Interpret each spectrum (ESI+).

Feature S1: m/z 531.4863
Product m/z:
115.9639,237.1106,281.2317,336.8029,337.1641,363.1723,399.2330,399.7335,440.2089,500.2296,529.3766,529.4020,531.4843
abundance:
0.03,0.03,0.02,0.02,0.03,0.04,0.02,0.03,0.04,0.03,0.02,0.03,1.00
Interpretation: Ion formula C32H64N2NaO2+; adduct and structure open. Another ion of the same compound would help confirm this. tR 672 s.

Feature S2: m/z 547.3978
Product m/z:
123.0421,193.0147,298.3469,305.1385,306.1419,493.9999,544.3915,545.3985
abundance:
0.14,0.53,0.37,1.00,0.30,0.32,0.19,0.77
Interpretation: Tentative composition C33H55O6+. This scan alone may not settle the call. tR 683 s.

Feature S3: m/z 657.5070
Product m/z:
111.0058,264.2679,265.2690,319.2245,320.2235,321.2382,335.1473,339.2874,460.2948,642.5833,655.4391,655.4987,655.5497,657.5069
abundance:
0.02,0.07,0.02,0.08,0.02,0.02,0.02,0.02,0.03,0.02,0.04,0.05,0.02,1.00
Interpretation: Ion formula C39H70NaO6+; adduct and structure open. This scan alone may not settle the call. tR 670 s.

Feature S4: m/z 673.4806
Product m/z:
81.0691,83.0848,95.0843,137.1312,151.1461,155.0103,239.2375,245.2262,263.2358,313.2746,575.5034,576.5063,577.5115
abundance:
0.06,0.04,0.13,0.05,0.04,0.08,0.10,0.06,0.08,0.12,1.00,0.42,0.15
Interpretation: Likely the lipid PA 34:2 (C37H69O8P, [M+H]+). Another ion of the same compound would help confirm this. (p = 0.88). tR 686 s.
Annotated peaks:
- m/z 575.5034 C37H67O4+ (loss of H3PO4)
- m/z 313.2746 C19H37O3+
- m/z 245.2262 C18H29+
- m/z 239.2375 C16H31O+
- m/z 155.0103 C3H8O5P+
- m/z 83.0848 C6H11+
- m/z 81.0691 C6H9+

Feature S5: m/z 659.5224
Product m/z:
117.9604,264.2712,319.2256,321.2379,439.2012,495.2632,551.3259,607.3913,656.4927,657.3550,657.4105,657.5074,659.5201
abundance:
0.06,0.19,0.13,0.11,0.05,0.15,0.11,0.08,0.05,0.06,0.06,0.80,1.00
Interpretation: Ion formula C39H72NaO6+; adduct and structure open. This scan alone may not settle the call. tR 668 s.

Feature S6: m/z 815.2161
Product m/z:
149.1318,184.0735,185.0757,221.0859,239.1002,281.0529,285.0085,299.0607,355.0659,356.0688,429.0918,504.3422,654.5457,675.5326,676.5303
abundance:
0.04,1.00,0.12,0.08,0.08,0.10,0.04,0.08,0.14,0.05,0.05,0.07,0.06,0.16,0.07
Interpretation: Likely siloxane background ion. This scan alone may not settle the call. (p = 0.93). tR 663 s.

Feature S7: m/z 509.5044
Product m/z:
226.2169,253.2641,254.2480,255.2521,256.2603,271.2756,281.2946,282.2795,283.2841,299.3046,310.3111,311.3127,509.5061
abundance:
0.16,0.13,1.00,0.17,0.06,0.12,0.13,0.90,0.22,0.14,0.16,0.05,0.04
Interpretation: [M+H]+ of C32H64N2O2; a weak lead is N-[2-(tetradecanoylamino)ethyl]hexadecanamide, CCCCCCCCCCCCCCCC(=O)NCCNC(=O)CCCCCCCCCCCCC or something close to it. Class: Fatty Acyls. (p = 0.50). tR 670 s.
Ranked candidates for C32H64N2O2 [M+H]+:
- 50% N-[2-(tetradecanoylamino)ethyl]hexadecanamide, CCCCCCCCCCCCCCCC(=O)NCCNC(=O)CCCCCCCCCCCCC
- 50% something else
Annotated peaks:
- m/z 509.5061 C32H65N2O2+ (precursor)
- m/z 310.3111 C20H40NO+
- m/z 282.2795 C18H36NO+
- m/z 281.2946 C18H37N2+
- m/z 271.2756 C16H35N2O+
- m/z 254.2480 C16H32NO+
- m/z 253.2641 C16H33N2+
- m/z 226.2169 C14H28NO+

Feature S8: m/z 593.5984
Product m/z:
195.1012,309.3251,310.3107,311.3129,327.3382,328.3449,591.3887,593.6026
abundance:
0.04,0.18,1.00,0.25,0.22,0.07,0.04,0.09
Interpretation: [M+H]+ of C38H76N2O2; probably CCCCCCCCCCCCCCCCCC(=O)NCCNC(=O)CCCCCCCCCCCCCCCCC or a near isomer. Class: Fatty Acyls. (p = 0.75). tR 706 s.
Ranked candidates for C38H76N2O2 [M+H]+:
- 75% CCCCCCCCCCCCCCCCCC(=O)NCCNC(=O)CCCCCCCCCCCCCCCCC
- 25% something else
Annotated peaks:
- m/z 593.6026 C38H77N2O2+ (precursor)
- m/z 327.3382 C20H43N2O+
- m/z 310.3107 C20H40NO+

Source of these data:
Source given for the study: food metagenome
Acquired on: maXis
Preparation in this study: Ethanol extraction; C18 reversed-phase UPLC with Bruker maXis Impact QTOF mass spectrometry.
This injection: material: food; extract: ethanol; method: C18 RP-UPLC, Bruker maXis Impact QTOF
Project: ONR - Human Diet - QTOF
